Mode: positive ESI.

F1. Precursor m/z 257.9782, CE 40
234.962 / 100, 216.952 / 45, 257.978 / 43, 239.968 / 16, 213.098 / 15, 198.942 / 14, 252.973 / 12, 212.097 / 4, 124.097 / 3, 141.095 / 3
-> Likely inorganic or metal-containing ion. Retention time: 18.4 min.

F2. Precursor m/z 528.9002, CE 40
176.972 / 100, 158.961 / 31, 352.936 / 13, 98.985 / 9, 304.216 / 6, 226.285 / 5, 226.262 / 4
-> Likely inorganic or metal-containing ion. Retention time: 18.4 min.

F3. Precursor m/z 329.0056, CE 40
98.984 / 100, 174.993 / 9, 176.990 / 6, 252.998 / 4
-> Best ion formula, uncertain: C9H19Cl3O4P+. The selected precursor is its M+2 isotope peak. Retention time: 18.4 min.

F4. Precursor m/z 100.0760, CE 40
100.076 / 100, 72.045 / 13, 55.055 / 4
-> C5H10NO+; most likely C5H9NO as [M+H]+. No structure assigned. A better scan would help confirm this. The spectrum may be mixed. Retention time: 18.4 min.
Chance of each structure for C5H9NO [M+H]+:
Butyl isocyanate, CCCCN=C=O (0.34)
none of these (0.66)
Annotated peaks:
100.076 precursor
72.045 C3H6NO+
55.055 C4H7+

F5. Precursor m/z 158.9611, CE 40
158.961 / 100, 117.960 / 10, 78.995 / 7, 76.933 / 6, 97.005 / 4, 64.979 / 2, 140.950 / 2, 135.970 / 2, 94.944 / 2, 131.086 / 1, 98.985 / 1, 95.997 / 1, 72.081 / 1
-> The ion is CH5O5P2+. This ion alone may not settle the call. Retention time: 18.4 min.

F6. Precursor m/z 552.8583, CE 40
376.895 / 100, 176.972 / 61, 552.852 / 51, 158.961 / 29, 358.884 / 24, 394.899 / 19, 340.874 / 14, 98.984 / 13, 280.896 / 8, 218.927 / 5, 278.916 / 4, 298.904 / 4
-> Likely inorganic or metal-containing ion. The spectrum may be mixed. Retention time: 18.4 min.

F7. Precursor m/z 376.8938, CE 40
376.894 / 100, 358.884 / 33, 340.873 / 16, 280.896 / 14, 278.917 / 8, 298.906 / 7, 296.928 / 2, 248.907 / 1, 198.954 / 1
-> Likely inorganic or metal-containing ion. Retention time: 18.4 min.

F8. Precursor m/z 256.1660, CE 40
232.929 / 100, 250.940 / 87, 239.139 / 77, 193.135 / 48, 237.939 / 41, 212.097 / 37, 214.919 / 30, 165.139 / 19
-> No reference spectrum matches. No confident formula. Mass differences fit NH3 to 239.139. Fragments with one fitting formula: 165.139 C10H17N2+. Retention time: 18.4 min.

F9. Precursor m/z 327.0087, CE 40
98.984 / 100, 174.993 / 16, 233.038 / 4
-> Best ion formula, uncertain: C9H19Cl3O4P+. Class: Organic phosphoric acids and derivatives. Retention time: 18.4 min.
Chance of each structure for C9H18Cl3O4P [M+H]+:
Tris(1-chloro-2-propyl)phosphate, CC(CCl)OP(=O)(OC(C)CCl)OC(C)CCl (0.30)
Tris(2-chloropropyl) phosphate, CC(Cl)COP(=O)(OCC(C)Cl)OCC(C)Cl (0.04)
none of these (0.66)

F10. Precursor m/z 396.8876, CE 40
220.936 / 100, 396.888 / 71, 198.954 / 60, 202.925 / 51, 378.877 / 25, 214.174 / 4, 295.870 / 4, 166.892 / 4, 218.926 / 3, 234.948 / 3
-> Likely inorganic or metal-containing ion. The spectrum may be mixed. Retention time: 18.4 min.

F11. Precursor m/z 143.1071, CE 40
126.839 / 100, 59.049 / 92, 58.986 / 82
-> Best ion formula, uncertain: C8H15O2+. The spectrum may be mixed. Retention time: 18.4 min.

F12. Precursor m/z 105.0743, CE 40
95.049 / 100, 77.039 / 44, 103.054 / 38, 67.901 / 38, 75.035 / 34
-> Best ion formula, uncertain: C4H10NO2+. The selected precursor is its M+1 isotope peak. Retention time: 18.4 min.

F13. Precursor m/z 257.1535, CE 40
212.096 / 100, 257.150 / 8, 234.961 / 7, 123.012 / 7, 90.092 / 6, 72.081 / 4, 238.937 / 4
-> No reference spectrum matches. No confident formula. Mass differences fit C2H7N to 212.096. Fragments with one fitting formula: 90.092 C4H12NO+. Retention time: 18.4 min.

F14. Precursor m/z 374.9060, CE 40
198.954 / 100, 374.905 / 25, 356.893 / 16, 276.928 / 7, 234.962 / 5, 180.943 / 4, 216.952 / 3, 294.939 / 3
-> Likely inorganic or metal-containing ion. The spectrum may be mixed. Retention time: 18.4 min.

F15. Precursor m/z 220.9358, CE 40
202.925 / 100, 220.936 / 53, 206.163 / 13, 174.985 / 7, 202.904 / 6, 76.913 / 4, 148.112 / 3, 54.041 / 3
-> Likely inorganic or metal-containing ion. Retention time: 18.4 min.

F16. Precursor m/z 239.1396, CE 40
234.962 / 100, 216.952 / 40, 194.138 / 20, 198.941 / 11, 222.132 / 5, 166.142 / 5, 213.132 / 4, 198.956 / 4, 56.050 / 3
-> The ion is C12H19N2O3+. This ion alone may not settle the call. Much of the strong signal is not assigned to this ion. Retention time: 18.4 min.

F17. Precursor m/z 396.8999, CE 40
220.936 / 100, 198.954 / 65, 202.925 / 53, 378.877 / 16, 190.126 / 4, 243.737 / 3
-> Likely inorganic or metal-containing ion. Retention time: 18.4 min.

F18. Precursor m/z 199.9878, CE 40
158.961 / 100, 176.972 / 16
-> Best ion formula, uncertain: C3H8NO5P2+. Retention time: 18.4 min.
Annotated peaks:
158.961 CH5O5P2+

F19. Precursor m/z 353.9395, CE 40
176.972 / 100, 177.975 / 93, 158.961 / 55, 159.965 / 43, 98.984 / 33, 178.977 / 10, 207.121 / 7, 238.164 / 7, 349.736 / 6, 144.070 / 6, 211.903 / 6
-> Likely inorganic or metal-containing ion. Retention time: 18.4 min.

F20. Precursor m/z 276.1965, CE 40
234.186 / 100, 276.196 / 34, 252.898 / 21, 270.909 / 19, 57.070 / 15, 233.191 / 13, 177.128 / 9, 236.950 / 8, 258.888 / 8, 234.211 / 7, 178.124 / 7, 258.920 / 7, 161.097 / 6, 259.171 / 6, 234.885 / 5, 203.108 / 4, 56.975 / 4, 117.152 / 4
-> Best ion formula, uncertain: C17H26NO2+. The call may need more than this one scan. Retention time: 18.4 min.
Chance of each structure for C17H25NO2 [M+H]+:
2,6-ditert-butyl-4-(2-isocyanatoethyl)phenol, CC(C)(C)c1cc(CCN=C=O)cc(C(C)(C)C)c1O (0.09)
3-(3,5-ditert-butyl-4-hydroxyphenyl)prop-2-enamide, CC(C)(C)c1cc(C=CC(N)=O)cc(C(C)(C)C)c1O (0.05)
none of these (0.86)
Annotated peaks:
276.196 precursor
234.186 C15H24NO+
233.191 C16H25O+
203.108 C13H15O2+
178.124 C11H16NO+
177.128 C12H17O+
161.097 C11H13O+
57.070 C4H9+

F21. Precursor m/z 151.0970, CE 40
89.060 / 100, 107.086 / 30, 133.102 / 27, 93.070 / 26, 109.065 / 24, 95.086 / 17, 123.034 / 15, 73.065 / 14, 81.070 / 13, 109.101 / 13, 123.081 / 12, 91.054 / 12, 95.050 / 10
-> Tentatively Triethylene glycol, OCCOCCOCCO or a related isomer (C6H14O4, [M+H]+). Retention time: 18.4 min.

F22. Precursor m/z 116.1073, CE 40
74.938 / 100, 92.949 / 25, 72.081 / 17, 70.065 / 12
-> The ion is C6H14NO+. Much of the strong signal is not assigned to this ion. The spectrum may be mixed. Retention time: 18.4 min.

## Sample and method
Instrument: Thermo Q Exactive HF-X Orbitrap
Sample metadata: run type: pooled QC; method: positive ion data-dependent MS/MS; material: Blood (serum); chromatography: HILIC; SeQuant ZIC- pHILIC (150 x 2.1mm,5um)
Title: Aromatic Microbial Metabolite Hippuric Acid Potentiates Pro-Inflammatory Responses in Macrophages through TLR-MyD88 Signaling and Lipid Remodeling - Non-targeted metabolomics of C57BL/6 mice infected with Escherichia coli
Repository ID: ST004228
